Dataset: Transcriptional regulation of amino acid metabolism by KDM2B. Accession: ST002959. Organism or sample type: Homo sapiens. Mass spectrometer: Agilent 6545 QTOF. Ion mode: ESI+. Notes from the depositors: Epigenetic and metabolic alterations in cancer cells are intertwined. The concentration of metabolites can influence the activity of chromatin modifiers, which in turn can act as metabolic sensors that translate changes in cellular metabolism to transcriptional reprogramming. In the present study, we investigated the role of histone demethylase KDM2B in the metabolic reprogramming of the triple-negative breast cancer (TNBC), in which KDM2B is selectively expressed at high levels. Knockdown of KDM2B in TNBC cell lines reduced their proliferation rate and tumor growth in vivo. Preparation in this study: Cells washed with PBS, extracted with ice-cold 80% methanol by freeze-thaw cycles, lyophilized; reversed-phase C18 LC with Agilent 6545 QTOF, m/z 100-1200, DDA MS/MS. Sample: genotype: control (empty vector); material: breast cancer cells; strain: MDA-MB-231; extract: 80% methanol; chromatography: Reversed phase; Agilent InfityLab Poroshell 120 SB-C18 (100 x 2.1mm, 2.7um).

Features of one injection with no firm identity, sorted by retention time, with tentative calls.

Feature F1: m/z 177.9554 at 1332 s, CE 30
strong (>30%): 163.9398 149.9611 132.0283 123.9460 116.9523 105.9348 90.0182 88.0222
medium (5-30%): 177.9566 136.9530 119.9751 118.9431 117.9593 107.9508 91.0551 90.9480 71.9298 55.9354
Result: Likely inorganic or metal-containing ion.

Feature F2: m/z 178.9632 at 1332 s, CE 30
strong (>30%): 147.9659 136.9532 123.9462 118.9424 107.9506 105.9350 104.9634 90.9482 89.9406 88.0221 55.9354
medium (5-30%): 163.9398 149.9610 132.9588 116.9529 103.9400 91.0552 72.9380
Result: Likely inorganic or metal-containing ion.

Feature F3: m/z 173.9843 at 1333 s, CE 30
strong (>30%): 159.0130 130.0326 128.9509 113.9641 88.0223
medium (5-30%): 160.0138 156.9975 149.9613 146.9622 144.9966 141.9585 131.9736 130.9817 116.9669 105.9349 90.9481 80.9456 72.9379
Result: Likely inorganic or metal-containing ion.

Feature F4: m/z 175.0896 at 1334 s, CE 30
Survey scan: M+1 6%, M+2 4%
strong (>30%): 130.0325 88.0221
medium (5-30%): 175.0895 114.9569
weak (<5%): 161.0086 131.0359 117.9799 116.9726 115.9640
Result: Likely formula C7H14N2OS ([M+H]+, ion C7H15N2OS+).
Possible structures for C7H14N2OS [M+H]+ (probability): N,N-dimethylmorpholine-4-carbothioamide, CN(C)C(=S)N1CCOCC1: 36%; none of these: 64%

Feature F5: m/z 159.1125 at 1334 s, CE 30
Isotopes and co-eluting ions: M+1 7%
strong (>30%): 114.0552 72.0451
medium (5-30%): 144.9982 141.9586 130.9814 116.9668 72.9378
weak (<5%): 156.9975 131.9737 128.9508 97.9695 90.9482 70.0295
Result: [M+H]+ of C7H14N2O2; a weak lead is N,N-dimethylmorpholine-4-carboxamide, CN(C)C(=O)N1CCOCC1 or something close to it.
Possible structures for C7H14N2O2 [M+H]+ (probability): N,N-dimethylmorpholine-4-carboxamide, CN(C)C(=O)N1CCOCC1: 48%; none of these: 52%

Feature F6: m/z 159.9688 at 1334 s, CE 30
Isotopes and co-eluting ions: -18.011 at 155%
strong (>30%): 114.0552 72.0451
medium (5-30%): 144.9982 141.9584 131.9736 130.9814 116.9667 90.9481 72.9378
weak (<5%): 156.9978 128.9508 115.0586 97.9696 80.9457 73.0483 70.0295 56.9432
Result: Likely inorganic or metal-containing ion. This scan alone may not settle the call.

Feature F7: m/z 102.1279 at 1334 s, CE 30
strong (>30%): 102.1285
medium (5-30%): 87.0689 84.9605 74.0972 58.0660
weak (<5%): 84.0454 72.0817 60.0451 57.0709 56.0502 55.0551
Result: Tentative composition C6H16N+. Likely class: Organonitrogen compounds.
Possible structures for C6H15N [M+H]+ (probability): Triethylamine, CCN(CC)CC: 39%; none of these: 61%

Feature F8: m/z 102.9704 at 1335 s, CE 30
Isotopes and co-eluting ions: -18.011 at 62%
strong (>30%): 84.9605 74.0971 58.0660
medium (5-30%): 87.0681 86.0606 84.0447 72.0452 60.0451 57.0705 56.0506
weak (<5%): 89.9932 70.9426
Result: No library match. No confident formula. Neutral losses: H2O to 84.9605.

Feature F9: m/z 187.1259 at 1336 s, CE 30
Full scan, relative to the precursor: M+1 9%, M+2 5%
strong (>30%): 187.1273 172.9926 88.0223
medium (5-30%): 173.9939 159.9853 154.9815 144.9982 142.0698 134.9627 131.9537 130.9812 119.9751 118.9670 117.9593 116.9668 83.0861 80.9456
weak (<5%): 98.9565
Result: Likely formula C9H18N2S ([M+H]+, ion C9H19N2S+).

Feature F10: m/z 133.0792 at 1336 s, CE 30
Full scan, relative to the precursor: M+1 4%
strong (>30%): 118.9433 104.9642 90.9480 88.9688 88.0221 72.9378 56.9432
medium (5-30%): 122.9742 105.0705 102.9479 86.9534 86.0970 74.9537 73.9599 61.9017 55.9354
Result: Tentative composition C5H13N2S+. Some main peaks are unassigned, so the spectrum may be mixed.

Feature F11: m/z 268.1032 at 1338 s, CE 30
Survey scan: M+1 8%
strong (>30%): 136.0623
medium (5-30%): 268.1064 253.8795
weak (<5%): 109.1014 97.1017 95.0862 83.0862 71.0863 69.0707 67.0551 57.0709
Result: Tentatively Adenosine, Nc1ncnc2c1ncn2C1OC(CO)C(O)C1O (C10H13N5O4, [M+H]+). Likely class: Purine nucleosides.
Possible structures for C10H13N5O4 [M+H]+ (probability): Adenosine, Nc1ncnc2c1ncn2C1OC(CO)C(O)C1O: 54%; none of these: 46%

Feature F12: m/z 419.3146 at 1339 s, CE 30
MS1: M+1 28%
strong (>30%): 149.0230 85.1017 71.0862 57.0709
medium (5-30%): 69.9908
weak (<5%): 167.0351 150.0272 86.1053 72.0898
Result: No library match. No confident formula. By mass alone: 85.1017 C6H13+, 71.0862 C5H11+.

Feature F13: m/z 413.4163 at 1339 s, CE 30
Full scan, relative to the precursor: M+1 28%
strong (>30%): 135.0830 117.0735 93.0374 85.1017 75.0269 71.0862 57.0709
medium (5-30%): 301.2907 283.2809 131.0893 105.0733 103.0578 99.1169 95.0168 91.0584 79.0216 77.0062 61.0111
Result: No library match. No confident formula. By mass alone: 99.1169 C7H15+, 85.1017 C6H13+, 71.0862 C5H11+.

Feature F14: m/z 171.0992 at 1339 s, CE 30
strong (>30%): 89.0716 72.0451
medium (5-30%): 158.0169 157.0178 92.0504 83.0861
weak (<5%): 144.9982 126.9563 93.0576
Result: Composition C12H12N+; not identified further. What was isolated is the M+1 isotope of that ion.

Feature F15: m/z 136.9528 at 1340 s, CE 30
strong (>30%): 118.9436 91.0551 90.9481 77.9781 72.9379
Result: Likely inorganic or metal-containing ion.
